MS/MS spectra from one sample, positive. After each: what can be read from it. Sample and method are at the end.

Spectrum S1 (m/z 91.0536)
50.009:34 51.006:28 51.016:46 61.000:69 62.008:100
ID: Ion formula C7H7+; adduct and structure open. A better scan would help confirm this. Some main peaks are unassigned, so the spectrum may be mixed. Elutes at 66 s.

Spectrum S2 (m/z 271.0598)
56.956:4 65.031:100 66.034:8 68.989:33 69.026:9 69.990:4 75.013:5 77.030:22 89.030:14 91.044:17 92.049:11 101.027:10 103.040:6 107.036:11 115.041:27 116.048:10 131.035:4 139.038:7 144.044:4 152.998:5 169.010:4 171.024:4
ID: Ion formula C15H11O5+; adduct and structure open. A better scan would help confirm this. Some main peaks are unassigned, so the spectrum may be mixed. Elutes at 71 s.

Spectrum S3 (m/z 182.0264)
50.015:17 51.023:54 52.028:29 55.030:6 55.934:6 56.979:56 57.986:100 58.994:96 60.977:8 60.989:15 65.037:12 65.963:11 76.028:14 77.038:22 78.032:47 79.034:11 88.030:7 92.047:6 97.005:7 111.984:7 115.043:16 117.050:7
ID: Ion formula probably C8H8NO2S+. A better scan would help confirm this. Elutes at 75 s.
Peak assignments: m/z 111.984 C4H2NOS+ loss of C4H6O; m/z 78.032 C5H4N+ loss of C3H4O2S; m/z 77.038 C6H5+ loss of C2H3NO2S; m/z 65.037 C5H5+ loss of C3H3NO2S; m/z 58.994 C2H3S+ loss of C6H5NO2; m/z 56.979 C2HS+ loss of C6H7NO2; m/z 51.023 C4H3+ loss of C4H5NO2S

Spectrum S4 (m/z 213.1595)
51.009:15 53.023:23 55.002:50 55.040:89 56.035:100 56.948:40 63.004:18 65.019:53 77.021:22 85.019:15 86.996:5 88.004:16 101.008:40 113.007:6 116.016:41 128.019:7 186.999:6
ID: Ion formula probably C11H21N2O2+. A better scan would help confirm this. Some main peaks are unassigned, so the spectrum may be mixed. Elutes at 77 s.

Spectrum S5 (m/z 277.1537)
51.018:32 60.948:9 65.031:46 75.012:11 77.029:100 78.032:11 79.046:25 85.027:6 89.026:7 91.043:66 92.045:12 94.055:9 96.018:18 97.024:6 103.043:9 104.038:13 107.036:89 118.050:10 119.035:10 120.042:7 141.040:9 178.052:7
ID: Ion formula C15H21N2O3+; adduct and structure open. A better scan would help confirm this. Some main peaks are unassigned, so the spectrum may be mixed. Elutes at 66 s.

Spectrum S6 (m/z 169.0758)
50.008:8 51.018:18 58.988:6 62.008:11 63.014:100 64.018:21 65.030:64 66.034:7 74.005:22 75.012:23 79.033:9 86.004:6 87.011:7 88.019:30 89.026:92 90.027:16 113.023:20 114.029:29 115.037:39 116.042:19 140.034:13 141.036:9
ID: Ion formula C11H9N2+; adduct and structure open. A better scan would help confirm this. Some main peaks are unassigned, so the spectrum may be mixed. Elutes at 62 s.

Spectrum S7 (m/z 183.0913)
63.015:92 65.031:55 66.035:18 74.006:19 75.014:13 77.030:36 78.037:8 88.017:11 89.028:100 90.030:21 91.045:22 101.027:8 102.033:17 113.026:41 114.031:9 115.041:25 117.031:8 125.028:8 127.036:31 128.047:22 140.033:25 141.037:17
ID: Ion formula probably C12H11N2+. A better scan would help confirm this. Some main peaks are unassigned, so the spectrum may be mixed. Elutes at 67 s.

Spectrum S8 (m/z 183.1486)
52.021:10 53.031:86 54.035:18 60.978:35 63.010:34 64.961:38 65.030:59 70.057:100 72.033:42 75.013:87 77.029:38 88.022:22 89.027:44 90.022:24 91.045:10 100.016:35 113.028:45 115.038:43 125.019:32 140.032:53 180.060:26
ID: Ion formula probably C10H19N2O+. A better scan would help confirm this. Some main peaks are unassigned, so the spectrum may be mixed. Elutes at 69 s.

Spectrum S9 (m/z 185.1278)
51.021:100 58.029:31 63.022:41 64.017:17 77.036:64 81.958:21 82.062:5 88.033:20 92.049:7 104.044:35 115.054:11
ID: Ion formula probably C9H17N2O2+. A better scan would help confirm this. Some main peaks are unassigned, so the spectrum may be mixed. Elutes at 61 s.

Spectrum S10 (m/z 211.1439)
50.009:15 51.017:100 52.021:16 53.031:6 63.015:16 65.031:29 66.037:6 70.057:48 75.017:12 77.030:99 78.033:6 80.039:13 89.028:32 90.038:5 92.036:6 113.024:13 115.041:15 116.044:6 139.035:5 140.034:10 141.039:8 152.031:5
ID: Ion formula probably C11H19N2O2+. A better scan would help confirm this. Some main peaks are unassigned, so the spectrum may be mixed. Elutes at 67 s.

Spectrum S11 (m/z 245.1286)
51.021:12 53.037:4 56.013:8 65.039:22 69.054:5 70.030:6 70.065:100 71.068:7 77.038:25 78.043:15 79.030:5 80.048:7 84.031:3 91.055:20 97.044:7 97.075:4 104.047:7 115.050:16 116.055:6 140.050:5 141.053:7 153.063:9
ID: Tentatively cyclo(L-Phe-D-Pro), O=C1NC(Cc2ccccc2)C(=O)N2CCCC12 or a related isomer (C14H16N2O2, [M+H]+). Elutes at 77 s.
Peak assignments: m/z 140.050 C10H6N+ loss of C4H11NO2; m/z 115.050 C4H7N2O2+ loss of C10H10; m/z 97.075 C5H9N2+ loss of C9H8O2; m/z 91.055 C7H7+ loss of C7H10N2O2; m/z 80.048 C5H6N+ loss of C9H11NO2; m/z 79.030 C4H3N2+ loss of C10H14O2; m/z 77.038 C6H5+ loss of C8H12N2O2; m/z 70.065 C4H8N+ loss of C10H9NO2; m/z 65.039 C5H5+ loss of C9H12N2O2; m/z 56.013 C2H2NO+ loss of C12H15NO
Candidates for C14H16N2O2 [M+H]+, with the chance of each: 67% cyclo(L-Phe-D-Pro), O=C1NC(Cc2ccccc2)C(=O)N2CCCC12; 33% something else

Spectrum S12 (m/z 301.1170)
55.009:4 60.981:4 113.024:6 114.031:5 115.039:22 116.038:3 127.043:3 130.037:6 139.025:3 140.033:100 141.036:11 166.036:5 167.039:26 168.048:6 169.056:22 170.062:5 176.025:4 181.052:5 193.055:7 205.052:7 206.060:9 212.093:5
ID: C16H17N2O4+; most likely C16H16N2O4 as [M+H]+. No structure assigned. Class: Harmala alkaloids. A better scan would help confirm this. Elutes at 65 s.
Peak assignments: m/z 212.093 C10H14NO4+ loss of C6H3N; m/z 206.060 C14H8NO+ loss of C2H9NO3; m/z 140.033 C6H6NO3+ loss of C10H11NO; m/z 115.039 C5H7O3+ loss of C11H10N2O; m/z 113.024 C5H5O3+ loss of C11H12N2O
Candidates for C16H16N2O4 [M+H]+, with the chance of each: 42% 3,4,5-trihydroxy-1-(9H-pyrido[3,4-b]indol-1-yl)pentan-1-one, O=C(CC(O)C(O)CO)c1nccc2c1[nH]c1ccccc12; 58% something else

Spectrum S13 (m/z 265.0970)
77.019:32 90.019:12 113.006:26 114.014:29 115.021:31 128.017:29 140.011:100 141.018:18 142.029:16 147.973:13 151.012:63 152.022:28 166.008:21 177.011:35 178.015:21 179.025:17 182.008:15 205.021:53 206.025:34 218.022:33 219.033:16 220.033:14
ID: Ion formula probably C16H13N2O2+. A better scan would help confirm this. Some main peaks are unassigned, so the spectrum may be mixed. Elutes at 77 s.

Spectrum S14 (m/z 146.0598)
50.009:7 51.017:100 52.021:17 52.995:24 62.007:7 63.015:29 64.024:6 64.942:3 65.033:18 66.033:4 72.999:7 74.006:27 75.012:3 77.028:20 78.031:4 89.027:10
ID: Ion formula C9H8NO+; adduct and structure open. Some main peaks are unassigned, so the spectrum may be mixed. Elutes at 63 s.

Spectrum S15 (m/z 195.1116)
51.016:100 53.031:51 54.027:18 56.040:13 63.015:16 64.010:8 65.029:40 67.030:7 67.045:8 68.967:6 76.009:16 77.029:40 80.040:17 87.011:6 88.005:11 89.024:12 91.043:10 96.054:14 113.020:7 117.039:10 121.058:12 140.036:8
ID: Ion formula probably C10H15N2O2+. A better scan would help confirm this. Some main peaks are unassigned, so the spectrum may be mixed. Elutes at 68 s.

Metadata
Organism: Antarctic bacteria
Acquired on: Agilent QTOF
Sample: treatment: lipopolysaccharide (LPS); medium: IMA
Title: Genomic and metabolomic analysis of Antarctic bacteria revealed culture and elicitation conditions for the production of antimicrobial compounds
Tags: Metabolome, Antarctic, Bacteria
Repository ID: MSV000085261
